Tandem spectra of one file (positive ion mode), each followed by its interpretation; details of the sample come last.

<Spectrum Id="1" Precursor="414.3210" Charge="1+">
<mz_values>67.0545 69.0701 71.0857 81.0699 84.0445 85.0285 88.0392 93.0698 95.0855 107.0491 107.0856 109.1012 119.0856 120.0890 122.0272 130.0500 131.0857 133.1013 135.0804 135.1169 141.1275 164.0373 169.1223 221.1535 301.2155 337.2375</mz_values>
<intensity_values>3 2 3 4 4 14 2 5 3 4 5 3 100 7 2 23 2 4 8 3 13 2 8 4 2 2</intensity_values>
<ann>"" "" "" "" "" "C4H5O2+" "" "C7H9+" "" "" "C8H11+" "" "C9H11+" "" "" "C5H8NO3+" "" "" "C9H11O+" "" "C9H17O+" "" "C10H17O2+" "" "" ""</ann>
</Spectrum>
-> Best ion formula, uncertain: C23H44NO5+. RT 4.9 min.

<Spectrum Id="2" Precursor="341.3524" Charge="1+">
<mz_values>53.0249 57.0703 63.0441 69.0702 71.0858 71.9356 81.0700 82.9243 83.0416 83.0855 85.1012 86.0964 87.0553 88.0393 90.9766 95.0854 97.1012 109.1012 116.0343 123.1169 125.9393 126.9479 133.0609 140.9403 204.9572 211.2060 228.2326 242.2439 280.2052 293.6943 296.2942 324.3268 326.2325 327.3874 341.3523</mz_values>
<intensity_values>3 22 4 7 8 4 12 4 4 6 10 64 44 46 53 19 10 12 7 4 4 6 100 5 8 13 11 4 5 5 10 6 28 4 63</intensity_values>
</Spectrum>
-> The ion is C21H45N2O+. This scan alone may not settle the call. RT 5.1 min.

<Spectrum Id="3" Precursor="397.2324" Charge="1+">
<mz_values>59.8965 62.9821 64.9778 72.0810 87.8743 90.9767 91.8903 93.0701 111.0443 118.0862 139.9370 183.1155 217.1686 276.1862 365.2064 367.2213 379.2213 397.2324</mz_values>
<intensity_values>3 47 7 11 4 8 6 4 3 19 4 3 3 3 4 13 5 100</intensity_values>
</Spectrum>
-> Mass differences fit H2O to 379.2213, CH2O to 367.2213. Fragments with one fitting formula: 118.0862 C5H12NO2+, 111.0443 C6H7O2+, 93.0701 C7H9+, 72.0810 C4H10N+. No formula scored well. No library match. RT 5.5 min.

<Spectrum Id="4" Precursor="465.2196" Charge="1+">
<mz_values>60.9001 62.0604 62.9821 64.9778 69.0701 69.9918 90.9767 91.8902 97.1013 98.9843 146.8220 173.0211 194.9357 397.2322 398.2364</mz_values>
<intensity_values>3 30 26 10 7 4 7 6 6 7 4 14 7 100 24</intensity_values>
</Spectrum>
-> Fragments with one fitting formula: 97.1013 C7H13+, 69.0701 C5H9+, 62.0604 C2H8NO+. No formula scored well. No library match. RT 5.5 min.

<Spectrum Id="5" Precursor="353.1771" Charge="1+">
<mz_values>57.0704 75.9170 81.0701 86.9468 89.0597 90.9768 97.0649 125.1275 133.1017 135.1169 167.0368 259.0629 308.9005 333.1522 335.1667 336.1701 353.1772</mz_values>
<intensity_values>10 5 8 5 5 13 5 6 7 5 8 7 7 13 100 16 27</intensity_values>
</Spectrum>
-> Mass differences fit H2O to 335.1667. Formula candidates: C20H22FN4O+ (44% of fragment height). The first would be C20H21FN4O as [M+H]+. Under C20H22FN4O+: fragments: 335.1667 C20H20FN4+, 167.0368 C6H4FN4O+, 135.1169 C10H15+, 97.0649 C6H9O+, 81.0701 C6H9+, 57.0704 C4H9+. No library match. RT 5.6 min.

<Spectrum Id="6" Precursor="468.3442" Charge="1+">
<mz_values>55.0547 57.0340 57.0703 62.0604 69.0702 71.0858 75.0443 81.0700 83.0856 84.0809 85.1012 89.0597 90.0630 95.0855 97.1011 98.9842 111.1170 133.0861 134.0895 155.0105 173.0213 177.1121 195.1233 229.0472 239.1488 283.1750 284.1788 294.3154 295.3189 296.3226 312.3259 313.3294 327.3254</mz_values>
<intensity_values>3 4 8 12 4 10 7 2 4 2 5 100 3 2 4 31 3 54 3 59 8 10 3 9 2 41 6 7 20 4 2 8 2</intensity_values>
<ann>"" "C3H5O+" "C4H9+" "C2H8NO+" "C5H9+" "C5H11+" "C3H7O2+" "" "" "" "C6H13+" "" "" "" "C7H13+" "H4O4P+" "" "" "" "C3H8O5P+" "C3H10O6P+" "" "" "" "" "" "" "C20H40N+" "" "" "" "" ""</ann>
</Spectrum>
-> Tentatively the lipid LPE O-18:0 (C23H50NO6P, [M+H]+). RT 5.9 min.

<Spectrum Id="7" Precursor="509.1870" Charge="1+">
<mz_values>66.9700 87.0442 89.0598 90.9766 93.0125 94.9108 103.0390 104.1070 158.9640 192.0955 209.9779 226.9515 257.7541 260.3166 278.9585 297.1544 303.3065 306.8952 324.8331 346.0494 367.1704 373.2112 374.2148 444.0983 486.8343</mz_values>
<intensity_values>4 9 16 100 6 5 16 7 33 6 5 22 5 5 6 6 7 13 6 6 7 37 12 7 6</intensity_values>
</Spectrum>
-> Fragments with one fitting formula: 104.1070 C5H14NO+, 103.0390 C4H7O3+, 89.0598 C4H9O2+, 87.0442 C4H7O2+. Commonly read as 89.0598 (polyethylene glycol unit), though other structures fit. No formula scored well. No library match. RT 6.5 min.

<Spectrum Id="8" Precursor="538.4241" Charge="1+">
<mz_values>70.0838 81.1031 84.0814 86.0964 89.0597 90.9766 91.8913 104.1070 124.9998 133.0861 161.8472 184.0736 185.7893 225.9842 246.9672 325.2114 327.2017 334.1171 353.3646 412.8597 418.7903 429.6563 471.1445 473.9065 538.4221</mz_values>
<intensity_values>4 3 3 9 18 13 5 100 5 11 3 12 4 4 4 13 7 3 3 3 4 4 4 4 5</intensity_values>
<ann>"" "" "" "C5H12N+" "" "" "" "C5H14NO+" "C2H6O4P+" "" "" "C5H15NO4P+" "" "" "" "" "" "" "" "" "" "" "" "" "C28H61NO6P+ (precursor)"</ann>
</Spectrum>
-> C28H61NO6P+; most likely C28H60NO6P as [M+H]+. No structure assigned. Class: Glycerophospholipids. RT 6.7 min.
Structure candidates for C28H60NO6P [M+H]+, most likely first: CC(C)CCCC(C)CCCC(C)CCCC(C)CCC(OP(=O)([O-])OCC[N+](C)(C)C)C(O)CO: 6% | CCCCCCCCCCCCCCCCCCOCC(COP(=O)([O-])OCC[N+](C)(C)C)OCC: 5% | CC(C)CCCC(C)CCCC(C)CCCC(C)CCOCC(O)COP(=O)([O-])OCC[N+](C)(C)C (in silico): 3% | other: 86%

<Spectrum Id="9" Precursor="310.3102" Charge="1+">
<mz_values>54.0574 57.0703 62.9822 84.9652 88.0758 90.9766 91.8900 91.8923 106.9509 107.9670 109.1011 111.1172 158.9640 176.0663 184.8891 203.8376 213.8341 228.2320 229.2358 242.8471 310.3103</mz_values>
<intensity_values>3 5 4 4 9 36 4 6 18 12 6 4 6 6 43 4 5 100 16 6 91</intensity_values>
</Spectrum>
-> [M+H]+ of C20H39NO; a weak lead is N-cyclohexyltetradecanamide, CCCCCCCCCCCCCC(=O)NC1CCCCC1 or something close to it. RT 6.9 min.

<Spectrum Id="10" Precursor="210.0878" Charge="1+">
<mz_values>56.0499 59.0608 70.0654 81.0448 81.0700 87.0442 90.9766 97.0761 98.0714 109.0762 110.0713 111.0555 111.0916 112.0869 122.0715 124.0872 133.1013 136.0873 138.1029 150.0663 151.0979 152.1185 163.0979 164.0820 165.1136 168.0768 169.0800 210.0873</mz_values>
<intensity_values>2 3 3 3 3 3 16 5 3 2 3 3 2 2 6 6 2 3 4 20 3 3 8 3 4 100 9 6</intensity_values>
<ann>"" "" "" "" "" "" "" "C5H9N2+" "" "" "" "" "" "" "C6H8N3+" "C6H10N3+" "" "" "" "C7H8N3O+" "" "" "" "" "" "C7H10N3O2+" "" "C9H12N3O3+ (precursor)"</ann>
</Spectrum>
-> Best ion formula, uncertain: C9H12N3O3+. RT 7.4 min.

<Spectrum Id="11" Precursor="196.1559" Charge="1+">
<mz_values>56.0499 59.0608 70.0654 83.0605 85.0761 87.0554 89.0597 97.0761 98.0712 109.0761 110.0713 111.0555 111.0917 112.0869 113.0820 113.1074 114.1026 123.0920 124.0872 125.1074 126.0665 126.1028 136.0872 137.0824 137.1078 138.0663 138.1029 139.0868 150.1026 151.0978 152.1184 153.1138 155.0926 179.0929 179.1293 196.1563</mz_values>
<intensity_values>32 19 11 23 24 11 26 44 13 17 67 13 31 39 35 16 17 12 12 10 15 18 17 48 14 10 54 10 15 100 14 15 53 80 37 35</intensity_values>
<ann>"C3H6N+" "C2H7N2+" "C4H8N+" "C4H7N2+" "C4H9N2+" "" "" "C5H9N2+" "C4H8N3+" "C6H9N2+" "C5H8N3+" "" "C6H11N2+" "C5H10N3+" "C4H9N4+" "C6H13N2+" "C5H12N3+" "C7H11N2+" "C6H10N3+" "C7H13N2+" "" "C6H12N3+" "C7H10N3+" "C6H9N4+" "C8H13N2+" "" "C7H12N3+" "" "C8H12N3+" "C7H11N4+" "C8H14N3+" "C7H13N4+" "" "" "C9H15N4+" "C9H18N5+ (precursor)"</ann>
</Spectrum>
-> Best ion formula, uncertain: C9H18N5+. RT 7.7 min.

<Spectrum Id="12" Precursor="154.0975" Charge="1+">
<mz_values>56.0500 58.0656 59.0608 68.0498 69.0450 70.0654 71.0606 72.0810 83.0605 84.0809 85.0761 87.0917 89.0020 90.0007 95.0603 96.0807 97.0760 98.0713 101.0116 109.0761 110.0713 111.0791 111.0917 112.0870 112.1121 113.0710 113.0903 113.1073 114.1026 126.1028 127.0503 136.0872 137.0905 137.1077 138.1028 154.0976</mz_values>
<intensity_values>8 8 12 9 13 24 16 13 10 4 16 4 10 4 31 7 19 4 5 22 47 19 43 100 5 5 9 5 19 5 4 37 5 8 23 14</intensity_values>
<ann>"C3H6N+" "C3H8N+" "C2H7N2+" "C4H6N+" "C3H5N2+" "C4H8N+" "C3H7N2+" "C4H10N+" "C4H7N2+" "C5H10N+" "C4H9N2+" "C4H11N2+" "" "" "C5H7N2+" "C6H10N+" "C5H9N2+" "C4H8N3+" "" "C6H9N2+" "C5H8N3+" "" "C6H11N2+" "C5H10N3+" "" "C5H9N2O+" "" "" "" "C6H12N3+" "" "C7H10N3+" "" "" "" "C7H12N3O+ (precursor)"</ann>
</Spectrum>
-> [M+H]+ of C7H11N3O; best candidate, uncertain: N-Acetylhistamine, CC(=O)NCCc1c[nH]cn1. RT 7.9 min.
Structure candidates for C7H11N3O [M+H]+, most likely first: N-Acetylhistamine, CC(=O)NCCc1c[nH]cn1: 58% | other: 42%

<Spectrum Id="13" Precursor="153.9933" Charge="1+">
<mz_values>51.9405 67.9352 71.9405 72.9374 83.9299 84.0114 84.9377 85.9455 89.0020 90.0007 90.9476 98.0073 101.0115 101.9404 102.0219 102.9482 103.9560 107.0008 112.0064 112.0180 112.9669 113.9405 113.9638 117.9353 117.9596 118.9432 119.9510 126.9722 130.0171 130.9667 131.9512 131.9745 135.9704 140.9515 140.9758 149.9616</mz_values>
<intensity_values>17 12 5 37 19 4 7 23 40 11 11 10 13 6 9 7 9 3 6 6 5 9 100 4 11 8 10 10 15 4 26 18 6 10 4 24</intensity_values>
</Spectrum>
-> Likely inorganic or metal-containing ion. RT 8.4 min.

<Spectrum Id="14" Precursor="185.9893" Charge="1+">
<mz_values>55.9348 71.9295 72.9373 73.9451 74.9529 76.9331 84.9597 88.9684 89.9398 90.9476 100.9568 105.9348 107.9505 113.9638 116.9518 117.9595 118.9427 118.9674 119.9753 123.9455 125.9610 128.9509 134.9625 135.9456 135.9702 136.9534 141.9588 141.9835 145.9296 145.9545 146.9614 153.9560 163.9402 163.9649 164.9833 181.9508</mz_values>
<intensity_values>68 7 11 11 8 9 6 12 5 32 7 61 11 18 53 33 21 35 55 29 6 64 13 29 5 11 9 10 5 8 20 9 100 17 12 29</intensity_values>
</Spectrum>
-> Likely inorganic or metal-containing ion. RT 8.6 min.

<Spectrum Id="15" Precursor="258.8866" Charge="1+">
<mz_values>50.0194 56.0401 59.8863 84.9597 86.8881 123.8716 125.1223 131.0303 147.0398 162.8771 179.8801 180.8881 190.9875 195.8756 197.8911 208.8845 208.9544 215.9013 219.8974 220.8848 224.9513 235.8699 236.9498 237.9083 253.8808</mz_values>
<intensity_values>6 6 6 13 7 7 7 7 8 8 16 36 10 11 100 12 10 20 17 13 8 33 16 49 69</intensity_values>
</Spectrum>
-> Likely inorganic or metal-containing ion. RT 8.6 min.

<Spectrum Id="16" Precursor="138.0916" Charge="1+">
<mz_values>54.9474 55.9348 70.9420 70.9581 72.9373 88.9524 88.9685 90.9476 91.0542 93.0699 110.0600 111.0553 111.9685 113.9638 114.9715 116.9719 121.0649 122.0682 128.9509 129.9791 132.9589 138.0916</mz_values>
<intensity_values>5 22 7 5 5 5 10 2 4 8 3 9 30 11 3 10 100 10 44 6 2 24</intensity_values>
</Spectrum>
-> The ion is C8H12NO+. RT 9.0 min.

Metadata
Organism: Homo sapiens
MS platform: Q Exactive
Preparation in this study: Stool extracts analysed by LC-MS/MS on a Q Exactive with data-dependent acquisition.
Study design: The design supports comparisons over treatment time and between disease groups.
Clinical group: inflammatory bowel disease
Material: feces
Time: week 0
Project: Untargeted Metabolomics Samples UCSD
Accession: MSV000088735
